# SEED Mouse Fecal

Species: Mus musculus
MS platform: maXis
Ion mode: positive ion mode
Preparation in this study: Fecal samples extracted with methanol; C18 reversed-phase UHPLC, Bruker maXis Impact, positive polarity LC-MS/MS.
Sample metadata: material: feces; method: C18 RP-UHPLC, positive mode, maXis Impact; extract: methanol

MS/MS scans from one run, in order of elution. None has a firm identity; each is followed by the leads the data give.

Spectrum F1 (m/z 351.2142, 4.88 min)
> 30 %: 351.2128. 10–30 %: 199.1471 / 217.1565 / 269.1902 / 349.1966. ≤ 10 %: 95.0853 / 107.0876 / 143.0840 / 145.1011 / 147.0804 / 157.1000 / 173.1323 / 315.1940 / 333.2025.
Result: C20H31O5+; most likely C20H30O5 as [M+H]+. No structure assigned. A better scan would help confirm this.
Assigned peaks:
m/z 351.2128 precursor
m/z 315.1940 C20H27O3+ loss of 2 H2O
m/z 217.1565 C15H21O+
m/z 199.1471 C15H19+
m/z 173.1323 C13H17+
m/z 157.1000 C12H13+
m/z 147.0804 C10H11O+
m/z 143.0840 C11H11+
m/z 95.0853 C7H11+

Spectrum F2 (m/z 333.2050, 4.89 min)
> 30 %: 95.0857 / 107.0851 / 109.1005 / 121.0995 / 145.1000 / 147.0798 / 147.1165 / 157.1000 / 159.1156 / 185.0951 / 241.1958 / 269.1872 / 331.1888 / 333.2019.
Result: Small ions: 159.1156 C12H15+, 157.1000 C12H13+, 147.1165 C11H15+, 109.1005 C8H13+, 107.0851 C8H11+.

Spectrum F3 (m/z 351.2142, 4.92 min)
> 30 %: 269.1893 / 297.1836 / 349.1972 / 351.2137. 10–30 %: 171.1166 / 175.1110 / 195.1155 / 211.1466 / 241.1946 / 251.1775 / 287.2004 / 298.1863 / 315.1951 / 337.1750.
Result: C20H31O5+; most likely C20H30O5 as [M+H]+. No structure assigned. A better scan would help confirm this.
Assigned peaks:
m/z 351.2137 precursor
m/z 297.1836 C20H25O2+ loss of 3 H2O
m/z 269.1893 C19H25O+ loss of CH6O4
m/z 251.1775 C19H23+
m/z 241.1946 C18H25+
m/z 175.1110 C12H15O+
m/z 171.1166 C13H15+

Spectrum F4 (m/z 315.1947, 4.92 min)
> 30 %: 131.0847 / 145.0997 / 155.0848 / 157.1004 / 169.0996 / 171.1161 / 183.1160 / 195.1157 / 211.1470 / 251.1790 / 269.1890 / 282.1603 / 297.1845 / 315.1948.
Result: Composition C20H27O3+; not identified further.
Assigned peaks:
m/z 315.1948 precursor
m/z 282.1603 C19H22O2+•
m/z 269.1890 C19H25O+ loss of CH2O2
m/z 251.1790 C19H23+ loss of CH2O2 + H2O
m/z 211.1470 C16H19+
m/z 195.1157 C15H15+
m/z 183.1160 C14H15+
m/z 171.1161 C13H15+
m/z 169.0996 C13H13+
m/z 157.1004 C12H13+
m/z 155.0848 C12H11+
m/z 131.0847 C10H11+
Candidates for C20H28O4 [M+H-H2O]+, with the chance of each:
CC(C)(O)c1ccc2c(c1)C(O)CC1C(C)(C(=O)O)CCCC21C (16%)
none of these (84%)

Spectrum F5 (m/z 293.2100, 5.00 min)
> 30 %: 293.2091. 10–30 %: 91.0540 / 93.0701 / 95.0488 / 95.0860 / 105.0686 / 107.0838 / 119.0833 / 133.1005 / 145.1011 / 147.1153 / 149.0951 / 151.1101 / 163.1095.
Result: C18H29O3+; most likely C18H28O3 as [M+H]+. No structure assigned.
Assigned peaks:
m/z 293.2091 precursor
m/z 151.1101 C10H15O+
m/z 149.0951 C10H13O+
m/z 147.1153 C11H15+
m/z 105.0686 C8H9+
m/z 95.0860 C7H11+
m/z 95.0488 C6H7O+
m/z 93.0701 C7H9+
m/z 91.0540 C7H7+

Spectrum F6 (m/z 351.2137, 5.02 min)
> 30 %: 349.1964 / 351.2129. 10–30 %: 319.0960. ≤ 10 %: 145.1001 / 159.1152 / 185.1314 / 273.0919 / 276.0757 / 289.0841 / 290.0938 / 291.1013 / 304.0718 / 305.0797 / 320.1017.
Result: No confident match or formula.

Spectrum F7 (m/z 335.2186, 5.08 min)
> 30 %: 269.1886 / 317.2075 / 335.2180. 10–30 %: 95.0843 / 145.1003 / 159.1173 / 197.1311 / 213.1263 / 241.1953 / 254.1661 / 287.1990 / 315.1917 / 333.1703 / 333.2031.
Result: Best ion formula, uncertain: C18H32NaO4+. This ion alone may not settle the call.

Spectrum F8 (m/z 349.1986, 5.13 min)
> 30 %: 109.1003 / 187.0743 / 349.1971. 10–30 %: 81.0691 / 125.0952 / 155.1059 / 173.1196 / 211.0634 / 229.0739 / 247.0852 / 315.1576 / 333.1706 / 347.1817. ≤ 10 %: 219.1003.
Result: Best ion formula, uncertain: C20H29O5+. A better scan would help confirm this.
Assigned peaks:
m/z 349.1971 precursor
m/z 315.1576 C19H23O4+ loss of CH6O
m/z 219.1003 C13H15O3+
m/z 187.0743 C12H11O2+
m/z 155.1059 C9H15O2+
m/z 125.0952 C8H13O+
m/z 109.1003 C8H13+
m/z 81.0691 C6H9+
